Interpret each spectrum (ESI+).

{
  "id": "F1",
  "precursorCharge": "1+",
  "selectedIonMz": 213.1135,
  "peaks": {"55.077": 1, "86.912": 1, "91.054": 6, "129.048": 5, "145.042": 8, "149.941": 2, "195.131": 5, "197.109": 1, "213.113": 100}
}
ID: Best ion formula, uncertain: C12H13N4+. This scan alone may not settle the call. It comes off at 11.8 min.

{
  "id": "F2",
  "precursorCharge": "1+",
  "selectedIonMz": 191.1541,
  "peaks": {"58.065": 2, "107.060": 3, "108.056": 2, "109.076": 3, "125.071": 3, "133.065": 6, "133.076": 3, "134.096": 3, "148.087": 5, "148.112": [100, "C10H14N+ (C2H5N lost)"], "149.081": 5, "149.107": 2, "149.117": 4, "150.066": 1, "150.103": 8, "151.087": 2, "151.110": 1, "163.098": 1, "173.081": 1, "174.102": 1, "174.127": [8, "C12H16N+ (NH3 lost)"], "191.154": [97, "C12H19N2+ precursor"]}
}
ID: Likely formula C12H18N2 ([M+H]+, ion C12H19N2+). It comes off at 11.8 min.

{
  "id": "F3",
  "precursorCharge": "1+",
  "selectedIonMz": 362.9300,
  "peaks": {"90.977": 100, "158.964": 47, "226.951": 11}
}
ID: Likely salt cluster ion: C2H9O10SNa6+. It comes off at 11.8 min.

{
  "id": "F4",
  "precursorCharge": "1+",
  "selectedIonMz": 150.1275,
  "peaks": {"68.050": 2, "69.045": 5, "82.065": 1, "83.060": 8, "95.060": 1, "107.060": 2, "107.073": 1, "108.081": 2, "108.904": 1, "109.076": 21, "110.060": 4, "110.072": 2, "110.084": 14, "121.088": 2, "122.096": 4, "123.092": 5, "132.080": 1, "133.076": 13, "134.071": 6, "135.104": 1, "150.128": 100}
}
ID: Composition C10H16N+; not identified further. It comes off at 11.8 min.

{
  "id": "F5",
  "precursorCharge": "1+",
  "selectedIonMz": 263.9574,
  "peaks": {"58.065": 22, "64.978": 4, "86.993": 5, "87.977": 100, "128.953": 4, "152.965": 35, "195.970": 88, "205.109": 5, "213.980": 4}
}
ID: Likely inorganic or metal-containing ion. It comes off at 11.8 min.

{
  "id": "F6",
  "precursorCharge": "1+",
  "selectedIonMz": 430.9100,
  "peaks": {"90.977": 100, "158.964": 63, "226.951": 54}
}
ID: Likely inorganic or metal-containing ion. It comes off at 11.8 min.

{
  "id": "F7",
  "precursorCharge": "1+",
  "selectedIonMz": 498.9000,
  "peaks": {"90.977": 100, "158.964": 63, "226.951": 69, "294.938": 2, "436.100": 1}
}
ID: Likely salt cluster ion: C7H3O10F6Na6+. It comes off at 11.8 min.

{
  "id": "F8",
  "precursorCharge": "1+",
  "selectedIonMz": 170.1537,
  "peaks": {"55.055": [6, "C4H7+"], "55.935": 6, "59.061": 2, "60.045": [23, "C2H6NO+"], "69.070": [45, "C5H9+"], "70.073": 2, "70.958": 5, "72.045": 2, "72.937": 9, "83.086": [5, "C6H11+ (C4H9NO lost)"], "88.968": 9, "89.071": 8, "90.947": 2, "97.101": 2, "99.948": 2, "111.117": [22, "C8H15+ (C2H5NO lost)"], "119.957": 6, "128.143": [100, "C8H18N+ (C2H2O lost)"], "128.951": 67, "129.146": 5, "146.961": 46, "170.154": [66, "C10H20NO+ precursor"]}
}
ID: Best ion formula, uncertain: C10H20NO+. This scan alone may not settle the call. It comes off at 11.8 min.

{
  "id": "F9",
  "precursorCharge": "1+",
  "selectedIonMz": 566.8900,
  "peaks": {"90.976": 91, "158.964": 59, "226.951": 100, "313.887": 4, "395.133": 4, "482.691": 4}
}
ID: Likely inorganic or metal-containing ion. It comes off at 11.8 min.

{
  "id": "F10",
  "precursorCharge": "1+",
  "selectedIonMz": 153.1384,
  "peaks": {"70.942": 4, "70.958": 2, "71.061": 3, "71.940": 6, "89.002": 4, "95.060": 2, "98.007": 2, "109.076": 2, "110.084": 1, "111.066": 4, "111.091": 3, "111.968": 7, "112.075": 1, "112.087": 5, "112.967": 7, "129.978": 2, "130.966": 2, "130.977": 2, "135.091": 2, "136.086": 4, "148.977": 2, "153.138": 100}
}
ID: Composition C9H17N2+; not identified further. This scan alone may not settle the call. It comes off at 11.8 min.

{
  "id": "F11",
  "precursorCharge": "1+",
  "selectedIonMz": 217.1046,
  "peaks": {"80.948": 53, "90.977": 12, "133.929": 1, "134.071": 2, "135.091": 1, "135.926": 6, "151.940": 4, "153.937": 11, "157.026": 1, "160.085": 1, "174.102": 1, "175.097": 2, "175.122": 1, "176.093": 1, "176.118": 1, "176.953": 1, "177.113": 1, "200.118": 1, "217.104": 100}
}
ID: Likely inorganic or metal-containing ion. This scan alone may not settle the call. It comes off at 11.8 min.

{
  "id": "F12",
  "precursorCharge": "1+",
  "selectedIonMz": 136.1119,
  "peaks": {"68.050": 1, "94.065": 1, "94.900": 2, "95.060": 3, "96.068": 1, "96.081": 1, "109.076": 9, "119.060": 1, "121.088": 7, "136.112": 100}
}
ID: Composition C9H14N+; not identified further. It comes off at 11.8 min.

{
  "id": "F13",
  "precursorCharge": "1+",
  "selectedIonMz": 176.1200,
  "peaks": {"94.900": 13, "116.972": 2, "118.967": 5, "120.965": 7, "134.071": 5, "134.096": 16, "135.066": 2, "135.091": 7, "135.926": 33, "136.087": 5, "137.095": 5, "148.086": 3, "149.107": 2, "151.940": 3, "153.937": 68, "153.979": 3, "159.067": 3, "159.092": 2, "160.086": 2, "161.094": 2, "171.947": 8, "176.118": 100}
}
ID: Likely inorganic or metal-containing ion. This scan alone may not settle the call. It comes off at 11.8 min.

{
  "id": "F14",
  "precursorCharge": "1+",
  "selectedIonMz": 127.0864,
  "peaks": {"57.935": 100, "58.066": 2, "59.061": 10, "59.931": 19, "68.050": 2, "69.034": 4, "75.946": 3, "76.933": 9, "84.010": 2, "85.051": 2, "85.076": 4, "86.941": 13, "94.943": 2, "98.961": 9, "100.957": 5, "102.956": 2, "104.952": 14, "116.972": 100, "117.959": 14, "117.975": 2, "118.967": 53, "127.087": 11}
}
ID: Likely formula C6H10N2O ([M+H]+, ion C6H11N2O+). Some main peaks are unassigned, so the spectrum may be mixed. It comes off at 11.9 min.

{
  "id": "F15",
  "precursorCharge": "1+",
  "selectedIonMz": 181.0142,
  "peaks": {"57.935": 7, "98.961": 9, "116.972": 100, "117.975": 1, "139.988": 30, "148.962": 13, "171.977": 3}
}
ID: Likely inorganic or metal-containing ion. It comes off at 11.9 min.

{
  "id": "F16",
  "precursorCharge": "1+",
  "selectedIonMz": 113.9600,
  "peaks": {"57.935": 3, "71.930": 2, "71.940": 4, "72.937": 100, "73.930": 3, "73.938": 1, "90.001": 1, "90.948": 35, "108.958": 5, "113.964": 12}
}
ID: Likely inorganic or metal-containing ion. It comes off at 11.9 min.

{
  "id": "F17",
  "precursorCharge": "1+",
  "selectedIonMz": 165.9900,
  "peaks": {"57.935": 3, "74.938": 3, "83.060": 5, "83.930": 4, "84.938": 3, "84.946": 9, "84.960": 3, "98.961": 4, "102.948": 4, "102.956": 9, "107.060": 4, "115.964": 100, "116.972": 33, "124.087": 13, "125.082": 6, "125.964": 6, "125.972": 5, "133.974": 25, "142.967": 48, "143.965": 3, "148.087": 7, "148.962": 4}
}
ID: Likely inorganic or metal-containing ion. It comes off at 11.9 min.

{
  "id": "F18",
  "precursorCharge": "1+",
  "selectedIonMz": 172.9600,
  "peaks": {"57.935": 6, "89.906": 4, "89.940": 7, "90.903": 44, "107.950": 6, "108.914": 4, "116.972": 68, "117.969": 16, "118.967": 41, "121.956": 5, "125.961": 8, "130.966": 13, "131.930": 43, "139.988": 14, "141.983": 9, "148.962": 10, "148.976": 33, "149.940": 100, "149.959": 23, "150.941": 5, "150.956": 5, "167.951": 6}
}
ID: Likely inorganic or metal-containing ion. It comes off at 11.9 min.

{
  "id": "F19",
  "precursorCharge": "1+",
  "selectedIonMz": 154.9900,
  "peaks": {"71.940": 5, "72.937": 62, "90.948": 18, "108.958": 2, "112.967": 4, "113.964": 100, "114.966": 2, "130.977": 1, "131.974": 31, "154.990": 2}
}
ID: Likely inorganic or metal-containing ion. It comes off at 11.9 min.

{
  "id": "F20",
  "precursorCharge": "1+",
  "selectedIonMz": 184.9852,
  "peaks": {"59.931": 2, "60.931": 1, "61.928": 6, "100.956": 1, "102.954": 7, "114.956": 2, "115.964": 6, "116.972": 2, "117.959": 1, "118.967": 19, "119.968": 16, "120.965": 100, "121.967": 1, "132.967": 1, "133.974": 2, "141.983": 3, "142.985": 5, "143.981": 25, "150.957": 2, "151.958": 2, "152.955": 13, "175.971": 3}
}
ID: Likely inorganic or metal-containing ion. It comes off at 11.9 min.

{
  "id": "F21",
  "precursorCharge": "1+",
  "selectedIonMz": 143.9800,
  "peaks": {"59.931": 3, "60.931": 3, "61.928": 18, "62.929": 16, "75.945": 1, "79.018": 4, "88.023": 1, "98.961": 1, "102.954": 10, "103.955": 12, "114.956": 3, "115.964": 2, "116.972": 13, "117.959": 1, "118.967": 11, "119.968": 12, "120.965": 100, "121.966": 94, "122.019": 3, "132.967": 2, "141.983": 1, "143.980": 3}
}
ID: Likely inorganic or metal-containing ion. It comes off at 11.9 min.

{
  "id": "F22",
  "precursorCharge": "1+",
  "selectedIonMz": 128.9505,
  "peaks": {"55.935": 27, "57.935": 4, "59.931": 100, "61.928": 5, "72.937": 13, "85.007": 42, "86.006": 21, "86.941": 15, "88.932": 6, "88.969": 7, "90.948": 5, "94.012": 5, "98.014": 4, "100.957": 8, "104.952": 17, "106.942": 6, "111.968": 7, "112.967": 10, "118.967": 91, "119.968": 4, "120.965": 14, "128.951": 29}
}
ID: Likely inorganic or metal-containing ion. It comes off at 11.9 min.

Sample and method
Organism: Rattus
MS platform: Q Exactive
Preparation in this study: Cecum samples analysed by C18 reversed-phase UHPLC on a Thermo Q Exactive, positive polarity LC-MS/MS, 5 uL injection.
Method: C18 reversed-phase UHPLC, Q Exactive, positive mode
Material: cecum
Dataset: SEED - Rat Cecum
Repository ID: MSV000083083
